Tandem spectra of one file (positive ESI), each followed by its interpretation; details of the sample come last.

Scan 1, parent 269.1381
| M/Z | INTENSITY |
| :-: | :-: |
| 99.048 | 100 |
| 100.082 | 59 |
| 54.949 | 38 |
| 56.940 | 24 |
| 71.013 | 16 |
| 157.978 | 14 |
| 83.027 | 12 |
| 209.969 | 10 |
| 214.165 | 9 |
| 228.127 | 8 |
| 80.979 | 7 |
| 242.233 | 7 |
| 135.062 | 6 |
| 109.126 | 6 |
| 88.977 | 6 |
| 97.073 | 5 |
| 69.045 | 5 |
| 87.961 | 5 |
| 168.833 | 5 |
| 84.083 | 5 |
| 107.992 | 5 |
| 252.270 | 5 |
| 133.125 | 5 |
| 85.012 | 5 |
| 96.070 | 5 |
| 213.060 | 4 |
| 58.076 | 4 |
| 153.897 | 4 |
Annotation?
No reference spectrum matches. Formula: undetermined. Retention 29.1 min.

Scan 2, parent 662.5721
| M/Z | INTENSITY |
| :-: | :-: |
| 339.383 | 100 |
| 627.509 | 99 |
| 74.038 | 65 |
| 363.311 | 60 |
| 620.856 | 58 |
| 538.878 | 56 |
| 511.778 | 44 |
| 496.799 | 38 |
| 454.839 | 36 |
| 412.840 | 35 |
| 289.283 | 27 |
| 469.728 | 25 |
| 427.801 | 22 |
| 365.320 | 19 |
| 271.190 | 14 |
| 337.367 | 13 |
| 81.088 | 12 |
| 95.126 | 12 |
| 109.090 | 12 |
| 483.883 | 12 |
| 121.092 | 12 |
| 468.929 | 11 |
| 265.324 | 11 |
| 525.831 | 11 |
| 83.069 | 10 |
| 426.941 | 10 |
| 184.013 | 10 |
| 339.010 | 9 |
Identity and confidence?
Tentative composition C41H76NO5+. Much of the strong signal is not assigned to this ion. Retention 29.1 min.

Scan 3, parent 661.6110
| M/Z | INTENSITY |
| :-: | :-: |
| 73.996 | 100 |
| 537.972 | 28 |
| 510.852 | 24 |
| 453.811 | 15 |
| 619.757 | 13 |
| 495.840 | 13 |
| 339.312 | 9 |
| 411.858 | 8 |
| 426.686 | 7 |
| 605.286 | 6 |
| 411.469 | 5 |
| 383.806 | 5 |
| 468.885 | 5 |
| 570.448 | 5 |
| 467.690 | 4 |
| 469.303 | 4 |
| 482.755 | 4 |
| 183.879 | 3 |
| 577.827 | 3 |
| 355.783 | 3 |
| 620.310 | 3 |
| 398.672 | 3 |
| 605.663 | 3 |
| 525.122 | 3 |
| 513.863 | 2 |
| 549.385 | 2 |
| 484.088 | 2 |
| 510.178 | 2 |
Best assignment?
Likely inorganic or metal-containing ion. (p = 0.65). Retention 29.1 min.

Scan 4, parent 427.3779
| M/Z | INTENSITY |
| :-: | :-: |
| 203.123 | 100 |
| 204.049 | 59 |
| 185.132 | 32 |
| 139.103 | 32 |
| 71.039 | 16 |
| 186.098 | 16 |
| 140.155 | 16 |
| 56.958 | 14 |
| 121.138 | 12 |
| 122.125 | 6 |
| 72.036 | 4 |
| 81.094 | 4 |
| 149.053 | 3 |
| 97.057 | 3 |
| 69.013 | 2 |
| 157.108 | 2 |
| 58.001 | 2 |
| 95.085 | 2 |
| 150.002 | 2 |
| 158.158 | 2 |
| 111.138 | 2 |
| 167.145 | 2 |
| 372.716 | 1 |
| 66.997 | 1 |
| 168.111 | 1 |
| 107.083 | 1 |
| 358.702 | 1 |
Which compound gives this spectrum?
The ion is C26H51O4+. A better scan would help confirm this. Much of the strong signal is not assigned to this ion. Retention 29.2 min.

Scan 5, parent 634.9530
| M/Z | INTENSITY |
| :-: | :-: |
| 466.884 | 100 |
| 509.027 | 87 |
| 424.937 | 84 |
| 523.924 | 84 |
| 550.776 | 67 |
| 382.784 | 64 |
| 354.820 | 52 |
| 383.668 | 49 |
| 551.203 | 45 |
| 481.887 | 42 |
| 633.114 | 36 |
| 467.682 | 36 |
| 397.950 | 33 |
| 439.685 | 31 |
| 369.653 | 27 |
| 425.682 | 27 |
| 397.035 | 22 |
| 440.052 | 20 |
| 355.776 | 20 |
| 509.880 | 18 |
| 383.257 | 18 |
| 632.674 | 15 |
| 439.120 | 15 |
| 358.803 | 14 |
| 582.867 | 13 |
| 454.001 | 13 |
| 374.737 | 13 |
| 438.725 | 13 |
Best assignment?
Likely inorganic or metal-containing ion. (p = 0.65). Retention 29.2 min.

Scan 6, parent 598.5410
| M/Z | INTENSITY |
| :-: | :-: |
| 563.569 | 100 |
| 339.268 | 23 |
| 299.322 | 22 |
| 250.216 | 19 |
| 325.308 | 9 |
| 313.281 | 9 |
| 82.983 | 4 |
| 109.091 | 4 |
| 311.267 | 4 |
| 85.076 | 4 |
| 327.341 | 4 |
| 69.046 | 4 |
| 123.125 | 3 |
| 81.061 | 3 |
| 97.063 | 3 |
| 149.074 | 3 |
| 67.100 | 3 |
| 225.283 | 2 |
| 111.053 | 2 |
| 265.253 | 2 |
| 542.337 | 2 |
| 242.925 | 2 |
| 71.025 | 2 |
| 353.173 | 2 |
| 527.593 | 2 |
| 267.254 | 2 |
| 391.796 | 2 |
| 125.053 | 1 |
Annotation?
Tentative composition C36H72NO5+. A better scan would help confirm this. Much of the strong signal is not assigned to this ion. Retention 29.2 min.

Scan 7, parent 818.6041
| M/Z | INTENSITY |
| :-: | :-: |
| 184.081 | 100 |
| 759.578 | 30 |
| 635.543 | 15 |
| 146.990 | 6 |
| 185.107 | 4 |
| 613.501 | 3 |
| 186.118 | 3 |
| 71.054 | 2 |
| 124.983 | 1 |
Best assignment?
Tentative composition C48H85NO7P+. A better scan would help confirm this. Retention 29.1 min.

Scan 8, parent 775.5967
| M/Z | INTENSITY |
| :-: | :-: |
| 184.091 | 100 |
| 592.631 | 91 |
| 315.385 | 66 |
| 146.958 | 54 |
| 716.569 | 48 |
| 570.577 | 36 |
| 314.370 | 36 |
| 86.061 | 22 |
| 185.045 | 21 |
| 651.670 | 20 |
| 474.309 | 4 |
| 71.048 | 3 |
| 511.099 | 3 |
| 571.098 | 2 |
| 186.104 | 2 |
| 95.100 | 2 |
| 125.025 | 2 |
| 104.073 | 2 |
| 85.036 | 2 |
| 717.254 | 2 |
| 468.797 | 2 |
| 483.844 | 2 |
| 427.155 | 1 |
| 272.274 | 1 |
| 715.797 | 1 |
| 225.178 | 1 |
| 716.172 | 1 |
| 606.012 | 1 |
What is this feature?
Tentative composition C42H84N2O8P+. Retention 29.1 min.

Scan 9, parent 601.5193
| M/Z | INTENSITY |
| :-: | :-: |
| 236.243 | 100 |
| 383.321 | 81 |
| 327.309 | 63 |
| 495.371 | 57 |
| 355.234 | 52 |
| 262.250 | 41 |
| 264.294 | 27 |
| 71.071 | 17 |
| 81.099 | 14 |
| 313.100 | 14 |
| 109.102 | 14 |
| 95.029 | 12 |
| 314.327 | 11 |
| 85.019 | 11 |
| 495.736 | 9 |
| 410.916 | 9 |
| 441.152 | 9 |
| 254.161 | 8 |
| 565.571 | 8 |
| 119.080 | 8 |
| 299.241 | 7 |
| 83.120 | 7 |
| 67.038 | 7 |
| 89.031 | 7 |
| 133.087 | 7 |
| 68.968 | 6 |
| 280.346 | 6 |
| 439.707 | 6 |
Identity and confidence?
The ion is C39H69O4+. A better scan would help confirm this. Much of the strong signal is not assigned to this ion. Retention 29.2 min.

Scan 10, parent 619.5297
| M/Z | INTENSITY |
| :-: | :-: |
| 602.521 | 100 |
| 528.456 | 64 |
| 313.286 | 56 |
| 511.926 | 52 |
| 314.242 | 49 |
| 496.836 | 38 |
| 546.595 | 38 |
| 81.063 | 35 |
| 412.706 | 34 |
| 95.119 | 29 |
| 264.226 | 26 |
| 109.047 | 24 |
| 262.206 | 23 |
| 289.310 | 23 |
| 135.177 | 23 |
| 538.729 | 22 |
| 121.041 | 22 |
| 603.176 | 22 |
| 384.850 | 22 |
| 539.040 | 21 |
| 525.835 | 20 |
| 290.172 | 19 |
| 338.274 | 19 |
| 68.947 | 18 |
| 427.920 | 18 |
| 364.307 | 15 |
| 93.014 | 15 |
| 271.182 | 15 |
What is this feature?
Tentative composition C39H71O5+. A better scan would help confirm this. Much of the strong signal is not assigned to this ion. Retention 29.2 min.

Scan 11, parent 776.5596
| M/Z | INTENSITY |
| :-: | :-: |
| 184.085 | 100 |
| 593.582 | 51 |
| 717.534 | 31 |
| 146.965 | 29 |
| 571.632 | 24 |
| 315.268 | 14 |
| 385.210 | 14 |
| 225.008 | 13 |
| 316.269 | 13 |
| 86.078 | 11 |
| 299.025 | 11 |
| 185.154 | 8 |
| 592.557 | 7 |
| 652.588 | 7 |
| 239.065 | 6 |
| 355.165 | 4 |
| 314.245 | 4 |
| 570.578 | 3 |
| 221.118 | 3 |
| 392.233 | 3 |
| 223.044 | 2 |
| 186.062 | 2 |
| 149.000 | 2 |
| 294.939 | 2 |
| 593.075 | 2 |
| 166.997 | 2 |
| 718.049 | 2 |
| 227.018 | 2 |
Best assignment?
A weak lead: PE 40:5, C45H80NO8P, [M+H-H2O]+. Retention 29.1 min.

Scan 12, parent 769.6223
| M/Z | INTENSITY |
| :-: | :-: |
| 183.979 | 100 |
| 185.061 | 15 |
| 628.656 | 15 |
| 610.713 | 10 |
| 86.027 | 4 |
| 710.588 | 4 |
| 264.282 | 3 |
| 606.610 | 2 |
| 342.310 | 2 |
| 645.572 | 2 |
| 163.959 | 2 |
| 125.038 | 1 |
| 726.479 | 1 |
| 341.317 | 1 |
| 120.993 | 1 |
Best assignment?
A weak lead: SM 39:3;O2, C44H85N2O6P, [M+H]+. A better scan would help confirm this. (p = 0.69). Retention 29.1 min.

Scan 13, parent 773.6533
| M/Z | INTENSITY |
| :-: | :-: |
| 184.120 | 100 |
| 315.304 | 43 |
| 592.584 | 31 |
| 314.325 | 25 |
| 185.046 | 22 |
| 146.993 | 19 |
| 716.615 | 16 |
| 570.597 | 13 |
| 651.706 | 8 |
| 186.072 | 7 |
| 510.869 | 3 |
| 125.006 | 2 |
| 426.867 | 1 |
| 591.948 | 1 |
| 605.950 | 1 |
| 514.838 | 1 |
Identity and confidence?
Probably SM 39:1;O2, C44H89N2O6P, as [M+H]+. (p = 0.74). Retention 29.2 min.

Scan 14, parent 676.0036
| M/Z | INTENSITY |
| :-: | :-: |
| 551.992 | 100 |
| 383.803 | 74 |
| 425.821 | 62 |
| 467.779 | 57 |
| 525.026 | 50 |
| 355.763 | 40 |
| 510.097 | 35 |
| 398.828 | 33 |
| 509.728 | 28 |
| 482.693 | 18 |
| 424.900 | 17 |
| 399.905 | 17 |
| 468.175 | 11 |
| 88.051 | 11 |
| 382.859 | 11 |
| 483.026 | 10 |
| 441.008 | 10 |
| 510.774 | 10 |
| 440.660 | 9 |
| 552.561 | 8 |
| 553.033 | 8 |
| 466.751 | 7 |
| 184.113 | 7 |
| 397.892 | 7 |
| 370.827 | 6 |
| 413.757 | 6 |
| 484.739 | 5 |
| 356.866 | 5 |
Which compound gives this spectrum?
Likely inorganic or metal-containing ion. (p = 0.65). Retention 29.1 min.

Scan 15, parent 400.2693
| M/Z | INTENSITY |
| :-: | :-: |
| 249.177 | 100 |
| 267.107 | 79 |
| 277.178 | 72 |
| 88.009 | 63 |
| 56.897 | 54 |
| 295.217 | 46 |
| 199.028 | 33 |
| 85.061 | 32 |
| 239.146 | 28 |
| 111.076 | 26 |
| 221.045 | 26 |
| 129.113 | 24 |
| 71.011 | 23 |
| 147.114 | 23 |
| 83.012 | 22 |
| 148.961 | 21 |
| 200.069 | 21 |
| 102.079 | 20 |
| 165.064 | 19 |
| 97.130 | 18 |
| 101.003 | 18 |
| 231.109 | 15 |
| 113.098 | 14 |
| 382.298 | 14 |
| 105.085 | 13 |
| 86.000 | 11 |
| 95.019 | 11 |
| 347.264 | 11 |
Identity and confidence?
Tentative composition C21H38NO6+. Much of the strong signal is not assigned to this ion. Retention 29.2 min.

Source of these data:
Sample origin: Homo sapiens
MS platform: Orbitrap Eclipse
Study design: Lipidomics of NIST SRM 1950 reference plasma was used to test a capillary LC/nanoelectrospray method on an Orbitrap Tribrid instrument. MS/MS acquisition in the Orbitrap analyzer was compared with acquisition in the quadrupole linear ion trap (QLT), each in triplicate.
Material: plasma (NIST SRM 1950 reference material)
Method: MS/MS in quadrupole linear ion trap
Title: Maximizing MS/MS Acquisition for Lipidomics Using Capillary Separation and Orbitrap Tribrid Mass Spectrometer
